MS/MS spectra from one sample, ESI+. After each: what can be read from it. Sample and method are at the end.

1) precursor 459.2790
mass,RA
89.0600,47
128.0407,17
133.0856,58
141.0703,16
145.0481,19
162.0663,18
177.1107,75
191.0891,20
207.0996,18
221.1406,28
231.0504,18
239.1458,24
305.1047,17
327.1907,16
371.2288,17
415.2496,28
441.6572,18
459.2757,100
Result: Likely decaethylene glycol, OCCOCCOCCOCCOCCOCCOCCOCCOCCOCCO (C20H42O11, [M+H]+). Likely class: Organooxygen compounds. It comes off at 2.8 min.
Annotated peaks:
  459.2757 precursor
  415.2496 C18H39O10+ loss of C2H4O
  371.2288 C16H35O9+ from *OCCOCCOCCOCCOCCOCCOCCOCCO
  305.1047 C9H21O11+
  231.0504 C9H11O7+
  207.0996 C12H15O3+
  177.1107 C8H17O4+ from *CCOCCOCCOCCO
  145.0481 C6H9O4+
  141.0703 C11H9+
  133.0856 C6H13O3+ from *CCOCCOCCO
  89.0600 C4H9O2+ from *CCOCCO
Chance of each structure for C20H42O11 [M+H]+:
  decaethylene glycol, OCCOCCOCCOCCOCCOCCOCCOCCOCCOCCO, p=0.83
  other, p=0.17

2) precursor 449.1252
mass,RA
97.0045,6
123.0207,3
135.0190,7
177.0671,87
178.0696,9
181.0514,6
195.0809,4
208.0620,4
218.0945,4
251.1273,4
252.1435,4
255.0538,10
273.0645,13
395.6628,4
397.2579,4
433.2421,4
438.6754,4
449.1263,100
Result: Ion formula probably C15H32O9P3+. It comes off at 2.8 min.
Annotated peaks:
  449.1263 precursor
  273.0645 C8H19O6P2+
  255.0538 C8H17O5P2+
  195.0809 C14H11O+
  177.0671 C7H14O3P+
  135.0190 C4H8O3P+
  97.0045 CH6O3P+
Chance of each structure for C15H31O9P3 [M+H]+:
  CCC1(COP(C)(=O)OCC2(CC)COP(C)(=O)OC2)COP(C)(=O)OC1, p=0.44
  other, p=0.56

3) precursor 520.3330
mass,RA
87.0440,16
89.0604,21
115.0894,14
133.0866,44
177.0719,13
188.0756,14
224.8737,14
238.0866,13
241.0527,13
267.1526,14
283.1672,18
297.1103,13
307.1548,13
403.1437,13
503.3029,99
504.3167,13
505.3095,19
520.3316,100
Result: Ion formula probably C22H50NO12+. A better scan would help confirm this. It comes off at 2.9 min.

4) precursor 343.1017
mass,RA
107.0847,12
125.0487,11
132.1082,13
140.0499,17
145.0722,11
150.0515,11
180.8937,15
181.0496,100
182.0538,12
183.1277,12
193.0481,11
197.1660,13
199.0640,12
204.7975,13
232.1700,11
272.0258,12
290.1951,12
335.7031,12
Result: Ion formula probably C15H19O9+. A better scan would help confirm this. Much of the strong signal is not assigned to this ion. It comes off at 3.0 min.

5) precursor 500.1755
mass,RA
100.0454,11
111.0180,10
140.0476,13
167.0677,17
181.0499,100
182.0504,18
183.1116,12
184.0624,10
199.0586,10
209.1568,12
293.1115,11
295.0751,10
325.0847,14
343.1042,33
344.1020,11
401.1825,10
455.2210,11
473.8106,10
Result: Ion C22H30NO12+, likely [M+NH4]+ of C22H26O12; structure open. A better scan would help confirm this. It comes off at 3.0 min.
Annotated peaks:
  401.1825 C19H29O9+ loss of C3HNO3
  343.1042 C15H19O9+
  199.0586 C9H11O5+
  181.0499 C9H9O4+
Chance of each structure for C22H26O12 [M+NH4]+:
  4-Hydroxy-2-methoxyphenol 1-O-(6-O-syringoyl)glucoside, COc1cc(O)ccc1OC1OC(COC(=O)c2cc(OC)c(O)c(OC)c2)C(O)C(O)C1O, p=0.30
  COc1cc(OC2OC(COC(=O)c3cc(OC)c(O)c(OC)c3)C(O)C(O)C2O)ccc1O, p=0.13
  COc1ccc(OC2OC(COC(=O)c3cc(OC)c(O)c(OC)c3)C(O)C(O)C2O)c(O)c1, p=0.08
  other, p=0.49

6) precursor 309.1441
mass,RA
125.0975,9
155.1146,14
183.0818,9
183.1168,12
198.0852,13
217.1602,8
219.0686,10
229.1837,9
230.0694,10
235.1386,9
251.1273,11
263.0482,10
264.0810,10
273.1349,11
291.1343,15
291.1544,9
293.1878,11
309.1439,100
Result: Ion formula probably C15H21N2O5+. A better scan would help confirm this. It comes off at 3.1 min.

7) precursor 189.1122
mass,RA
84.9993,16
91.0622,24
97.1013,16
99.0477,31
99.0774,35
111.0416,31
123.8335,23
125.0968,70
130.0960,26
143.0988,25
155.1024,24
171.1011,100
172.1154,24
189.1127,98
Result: Ion C9H17O4+, likely [M+H]+ of C9H16O4; structure open. It comes off at 3.3 min.

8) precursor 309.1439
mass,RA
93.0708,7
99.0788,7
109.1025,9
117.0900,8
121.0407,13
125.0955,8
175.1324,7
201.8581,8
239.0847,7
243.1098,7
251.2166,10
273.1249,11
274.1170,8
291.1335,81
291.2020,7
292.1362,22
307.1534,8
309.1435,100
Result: Ion C15H21N2O5+, likely [M+H]+ of C15H20N2O5; structure open. A better scan would help confirm this. It comes off at 3.3 min.
Annotated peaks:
  309.1435 precursor
  291.1335 C15H19N2O4+ loss of H2O
  273.1249 C15H17N2O3+ loss of 2 H2O
  125.0955 C8H13O+
  121.0407 C6H5N2O+
  117.0900 C6H13O2+
  109.1025 C8H13+
  93.0708 C7H9+

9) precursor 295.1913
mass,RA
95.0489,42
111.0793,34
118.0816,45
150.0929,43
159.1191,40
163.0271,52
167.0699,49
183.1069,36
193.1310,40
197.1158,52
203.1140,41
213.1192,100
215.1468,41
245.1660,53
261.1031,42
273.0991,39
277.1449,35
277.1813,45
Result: Ion formula probably C17H27O4+. Much of the strong signal is not assigned to this ion. It comes off at 3.7 min.

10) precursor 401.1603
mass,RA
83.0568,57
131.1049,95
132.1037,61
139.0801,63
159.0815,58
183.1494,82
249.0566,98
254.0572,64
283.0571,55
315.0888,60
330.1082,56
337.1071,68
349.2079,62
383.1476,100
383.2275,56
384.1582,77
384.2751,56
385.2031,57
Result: Ion formula probably C22H25O7+. A better scan would help confirm this. Much of the strong signal is not assigned to this ion. It comes off at 3.8 min.

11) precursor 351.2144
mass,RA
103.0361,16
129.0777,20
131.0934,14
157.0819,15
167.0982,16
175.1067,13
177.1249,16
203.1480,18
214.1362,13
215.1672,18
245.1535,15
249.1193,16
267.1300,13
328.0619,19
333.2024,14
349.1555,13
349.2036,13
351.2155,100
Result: Ion formula probably C20H31O5+. A better scan would help confirm this. Much of the strong signal is not assigned to this ion. It comes off at 3.9 min.

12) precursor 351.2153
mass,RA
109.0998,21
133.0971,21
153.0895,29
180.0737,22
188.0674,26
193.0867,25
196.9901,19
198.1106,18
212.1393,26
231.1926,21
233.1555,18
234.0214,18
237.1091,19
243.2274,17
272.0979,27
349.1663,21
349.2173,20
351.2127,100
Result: Ion formula probably C20H31O5+. A better scan would help confirm this. Much of the strong signal is not assigned to this ion. It comes off at 3.9 min.

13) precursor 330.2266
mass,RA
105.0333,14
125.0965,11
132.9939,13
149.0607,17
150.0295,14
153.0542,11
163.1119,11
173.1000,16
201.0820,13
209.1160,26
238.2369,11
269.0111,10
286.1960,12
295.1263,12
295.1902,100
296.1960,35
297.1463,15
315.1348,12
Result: Ion formula probably C17H32NO5+. A better scan would help confirm this. It comes off at 4.0 min.
Annotated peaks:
  295.1902 C17H27O4+ loss of H2O + NH3
  163.1119 C11H15O+
  153.0542 C8H9O3+
  149.0607 C9H9O2+
  125.0965 C8H13O+
  105.0333 C7H5O+

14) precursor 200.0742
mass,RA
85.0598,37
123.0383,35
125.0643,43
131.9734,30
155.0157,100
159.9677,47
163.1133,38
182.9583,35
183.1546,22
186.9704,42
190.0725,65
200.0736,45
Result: The ion is C9H14NO2S+. A better scan would help confirm this. Much of the strong signal is not assigned to this ion. It comes off at 4.0 min.

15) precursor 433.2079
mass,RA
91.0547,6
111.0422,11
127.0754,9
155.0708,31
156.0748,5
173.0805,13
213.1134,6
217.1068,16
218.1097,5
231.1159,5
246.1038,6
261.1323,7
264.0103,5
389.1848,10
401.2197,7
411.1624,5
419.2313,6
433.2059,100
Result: The ion at 217.1068 would be the monomer if this is a proton-bound dimer. Small ions: 91.0547 C7H7+. Ranked ion formulas (unconfirmed): C21H29N4O6+ (84% of fragment height). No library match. It comes off at 4.2 min.

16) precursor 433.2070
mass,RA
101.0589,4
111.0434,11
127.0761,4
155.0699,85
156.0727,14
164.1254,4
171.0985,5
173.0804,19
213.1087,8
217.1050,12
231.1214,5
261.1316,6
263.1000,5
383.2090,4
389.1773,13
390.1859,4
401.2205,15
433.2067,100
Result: Tentatively 1,4,7,14,17,20-hexaoxacyclohexacosane-8,13,21,26-tetrone, O=C1CCCCC(=O)OCCOCCOC(=O)CCCCC(=O)OCCOCCO1 (C20H32O10, [M+H]+). Likely class: Carboxylic acids and derivatives. It comes off at 4.2 min.
Annotated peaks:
  433.2067 precursor
  389.1773 C18H29O9+ loss of C2H4O
  261.1316 C12H21O6+
  231.1214 C11H19O5+
  217.1050 C10H17O5+
  173.0804 C8H13O4+
  155.0699 C8H11O3+
  127.0761 C7H11O2+
  111.0434 C6H7O2+
  101.0589 C5H9O2+
Chance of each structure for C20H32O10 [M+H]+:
  1,4,7,14,17,20-hexaoxacyclohexacosane-8,13,21,26-tetrone, O=C1CCCCC(=O)OCCOCCOC(=O)CCCCC(=O)OCCOCCO1, p=0.61
  other, p=0.39

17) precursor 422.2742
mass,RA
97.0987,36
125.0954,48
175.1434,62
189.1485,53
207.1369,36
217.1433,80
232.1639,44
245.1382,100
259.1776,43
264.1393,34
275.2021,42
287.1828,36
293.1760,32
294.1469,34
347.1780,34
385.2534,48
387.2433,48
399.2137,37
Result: Ion formula probably C21H38F2NO5+. A better scan would help confirm this. It comes off at 4.3 min.
Annotated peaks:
  293.1760 C14H26FO5+
  264.1393 C12H20F2NO3+
  245.1382 C12H21O5+
  217.1433 C11H21O4+
  207.1369 C13H19O2+
  189.1485 C10H21O3+
  125.0954 C8H13O+

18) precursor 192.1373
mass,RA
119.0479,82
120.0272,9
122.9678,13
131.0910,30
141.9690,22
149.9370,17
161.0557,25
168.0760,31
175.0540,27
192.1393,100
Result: Ion formula probably C12H18NO+. It comes off at 4.4 min.

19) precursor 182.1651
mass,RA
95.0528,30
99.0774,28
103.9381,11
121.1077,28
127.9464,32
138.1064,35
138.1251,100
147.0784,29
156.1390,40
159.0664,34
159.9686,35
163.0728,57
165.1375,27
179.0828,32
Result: Ion formula probably C10H20N3+. A better scan would help confirm this. Much of the strong signal is not assigned to this ion. It comes off at 4.4 min.

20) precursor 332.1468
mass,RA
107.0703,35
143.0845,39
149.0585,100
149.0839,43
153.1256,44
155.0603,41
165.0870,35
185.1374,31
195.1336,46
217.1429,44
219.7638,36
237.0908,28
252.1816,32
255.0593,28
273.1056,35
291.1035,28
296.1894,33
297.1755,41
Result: Ion formula probably C18H22NO5+. A better scan would help confirm this. Much of the strong signal is not assigned to this ion. It comes off at 4.4 min.

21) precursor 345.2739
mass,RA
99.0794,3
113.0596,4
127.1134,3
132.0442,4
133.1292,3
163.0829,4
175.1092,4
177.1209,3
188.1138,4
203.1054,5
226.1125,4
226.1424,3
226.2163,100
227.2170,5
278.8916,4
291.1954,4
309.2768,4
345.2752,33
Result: Ion C18H37N2O4+, likely [M+H]+ of C18H36N2O4; structure open. A better scan would help confirm this. It comes off at 4.7 min.
Annotated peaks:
  345.2752 precursor
  226.2163 C14H28NO+
Chance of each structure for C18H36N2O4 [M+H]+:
  CCCCCCCCCCCC(=O)NCCN(CCO)CC(=O)O, p=0.46
  other, p=0.54

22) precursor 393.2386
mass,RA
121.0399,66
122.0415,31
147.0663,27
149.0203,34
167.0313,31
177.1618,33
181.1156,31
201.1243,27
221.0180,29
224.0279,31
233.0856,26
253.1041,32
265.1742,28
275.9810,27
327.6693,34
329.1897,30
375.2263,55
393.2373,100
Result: Neutral losses: H2O to 375.2263. No confident formula. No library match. It comes off at 4.7 min.

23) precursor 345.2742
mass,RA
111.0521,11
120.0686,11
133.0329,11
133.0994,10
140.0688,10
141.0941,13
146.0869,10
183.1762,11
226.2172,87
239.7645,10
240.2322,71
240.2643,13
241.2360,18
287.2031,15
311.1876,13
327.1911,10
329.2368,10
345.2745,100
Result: Ion formula probably C18H37N2O4+. It comes off at 4.7 min.

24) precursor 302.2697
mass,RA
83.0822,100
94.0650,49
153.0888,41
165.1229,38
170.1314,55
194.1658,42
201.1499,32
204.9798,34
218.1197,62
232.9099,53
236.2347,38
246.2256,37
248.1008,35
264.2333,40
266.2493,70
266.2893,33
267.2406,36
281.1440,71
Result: Ion formula probably C17H36NO3+. A better scan would help confirm this. Much of the strong signal is not assigned to this ion. It comes off at 4.7 min.

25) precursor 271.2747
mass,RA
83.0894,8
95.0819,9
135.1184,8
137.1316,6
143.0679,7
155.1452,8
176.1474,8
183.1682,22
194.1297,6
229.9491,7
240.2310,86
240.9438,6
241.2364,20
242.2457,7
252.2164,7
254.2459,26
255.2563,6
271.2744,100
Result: Ion formula probably C16H35N2O+. It comes off at 4.8 min.
Annotated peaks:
  271.2744 precursor
  254.2459 C16H32NO+ loss of NH3
  242.2457 C15H32NO+ loss of CH3N
  240.2310 C15H30NO+ loss of CH5N
  137.1316 C10H17+

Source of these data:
Species: Homo sapiens
Acquired on: maXis
Study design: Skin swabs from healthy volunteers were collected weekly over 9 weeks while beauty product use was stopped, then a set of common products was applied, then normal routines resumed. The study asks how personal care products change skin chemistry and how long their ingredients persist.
Material: skin swab, Arm
Treatment: personal products resumed
Clinical group: healthy
Method: C18 positive ESI, maXis Q-TOF
Time: week 9
Dataset: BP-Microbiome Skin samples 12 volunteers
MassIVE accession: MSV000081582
